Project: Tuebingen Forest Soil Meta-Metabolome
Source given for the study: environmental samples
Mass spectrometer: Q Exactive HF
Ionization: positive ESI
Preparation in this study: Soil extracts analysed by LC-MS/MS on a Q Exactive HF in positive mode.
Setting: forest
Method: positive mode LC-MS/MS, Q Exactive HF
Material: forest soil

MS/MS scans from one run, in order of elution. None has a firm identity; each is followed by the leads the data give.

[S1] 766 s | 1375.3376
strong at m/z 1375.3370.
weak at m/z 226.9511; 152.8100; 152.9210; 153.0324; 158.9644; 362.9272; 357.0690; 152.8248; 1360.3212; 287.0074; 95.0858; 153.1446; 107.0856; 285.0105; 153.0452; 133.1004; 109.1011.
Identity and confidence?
Low-mass fragments fit 109.1011 C8H13+, 107.0856 C8H11+, 95.0858 C7H11+.

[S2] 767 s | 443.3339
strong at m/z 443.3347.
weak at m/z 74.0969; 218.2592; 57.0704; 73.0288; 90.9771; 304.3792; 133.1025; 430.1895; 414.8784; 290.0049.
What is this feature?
Ion formula C23H48NaO6+; adduct and structure open. This ion alone may not settle the call.

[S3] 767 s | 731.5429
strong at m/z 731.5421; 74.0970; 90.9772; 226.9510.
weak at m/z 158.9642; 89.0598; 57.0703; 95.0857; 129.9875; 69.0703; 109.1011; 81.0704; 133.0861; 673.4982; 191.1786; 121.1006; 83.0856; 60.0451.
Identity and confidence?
Best ion formula, uncertain: C42H76NaO8+. The call may need more than this one scan. Much of the strong signal is not assigned to this ion.

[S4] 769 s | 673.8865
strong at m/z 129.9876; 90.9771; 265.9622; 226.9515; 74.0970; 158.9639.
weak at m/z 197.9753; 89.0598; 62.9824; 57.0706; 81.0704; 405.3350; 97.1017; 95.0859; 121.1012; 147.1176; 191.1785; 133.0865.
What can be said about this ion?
Reads as inorganic or metal-containing ion. This scan alone may not settle the call. (p = 0.78)

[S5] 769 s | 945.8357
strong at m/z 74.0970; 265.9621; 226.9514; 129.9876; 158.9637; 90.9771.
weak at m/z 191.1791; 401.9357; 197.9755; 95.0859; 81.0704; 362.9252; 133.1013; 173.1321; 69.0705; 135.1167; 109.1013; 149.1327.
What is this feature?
Low-mass fragments fit 149.1327 C11H17+, 109.1013 C8H13+, 95.0859 C7H11+, 81.0704 C6H9+.

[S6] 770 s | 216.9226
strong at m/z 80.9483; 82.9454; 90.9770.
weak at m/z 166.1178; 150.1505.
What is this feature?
Probably not a sample metabolite as such: salt cluster ion, C2O2ClF3Na3+. (p = 0.97)

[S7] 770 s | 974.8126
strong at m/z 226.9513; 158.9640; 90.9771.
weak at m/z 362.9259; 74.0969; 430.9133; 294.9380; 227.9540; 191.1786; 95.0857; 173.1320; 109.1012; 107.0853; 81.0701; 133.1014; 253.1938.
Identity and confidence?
Probably not a sample metabolite as such: salt cluster ion, C14H10O24F6Na13+. (p = 0.88)

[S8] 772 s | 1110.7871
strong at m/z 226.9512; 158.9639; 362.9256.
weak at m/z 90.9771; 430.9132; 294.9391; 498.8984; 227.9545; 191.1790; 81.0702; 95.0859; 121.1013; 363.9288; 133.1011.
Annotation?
Probably not a sample metabolite as such: salt cluster ion, C16H12O28F6Na15+. (p = 0.89)

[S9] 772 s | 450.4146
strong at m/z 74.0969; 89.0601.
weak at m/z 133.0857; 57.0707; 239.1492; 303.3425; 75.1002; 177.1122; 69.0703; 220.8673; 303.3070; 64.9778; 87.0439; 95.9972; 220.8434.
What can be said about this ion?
Best ion formula, uncertain: C25H56NO5+. (p = 0.66).
Assigned peaks: 57.0707 C4H9+

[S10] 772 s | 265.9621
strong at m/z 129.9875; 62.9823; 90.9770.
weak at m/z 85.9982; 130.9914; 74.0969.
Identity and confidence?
Reads as inorganic or metal-containing ion. (p = 0.80)

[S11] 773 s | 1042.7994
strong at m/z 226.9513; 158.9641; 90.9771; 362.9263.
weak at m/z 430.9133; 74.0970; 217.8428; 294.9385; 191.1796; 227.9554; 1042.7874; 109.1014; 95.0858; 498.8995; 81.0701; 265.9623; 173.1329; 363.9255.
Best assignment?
Probably not a sample metabolite as such: salt cluster ion, C15H11O26F6Na14+. (p = 0.90)

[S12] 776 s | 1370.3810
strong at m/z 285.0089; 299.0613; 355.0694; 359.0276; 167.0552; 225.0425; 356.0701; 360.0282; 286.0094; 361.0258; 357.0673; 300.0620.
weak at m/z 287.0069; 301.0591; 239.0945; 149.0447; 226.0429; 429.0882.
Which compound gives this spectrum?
Reads as siloxane background ion. (p = 0.95)

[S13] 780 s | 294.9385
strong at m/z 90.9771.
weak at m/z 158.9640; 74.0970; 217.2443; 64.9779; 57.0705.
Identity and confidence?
Reads as inorganic or metal-containing ion. (p = 0.80)

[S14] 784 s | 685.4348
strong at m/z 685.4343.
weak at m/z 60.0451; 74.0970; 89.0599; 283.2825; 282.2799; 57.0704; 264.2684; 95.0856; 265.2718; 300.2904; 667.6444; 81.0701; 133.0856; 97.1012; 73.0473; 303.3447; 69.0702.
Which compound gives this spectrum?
Ion formula C42H63NaO4P+; adduct and structure open. This ion alone may not settle the call.

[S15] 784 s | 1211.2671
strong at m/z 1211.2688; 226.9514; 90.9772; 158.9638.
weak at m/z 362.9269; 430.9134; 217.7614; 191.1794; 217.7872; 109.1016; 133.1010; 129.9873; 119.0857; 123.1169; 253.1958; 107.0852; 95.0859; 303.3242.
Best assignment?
Low-mass fragments fit 123.1169 C9H15+, 119.0857 C9H11+, 109.1016 C8H13+, 107.0852 C8H11+, 95.0859 C7H11+.
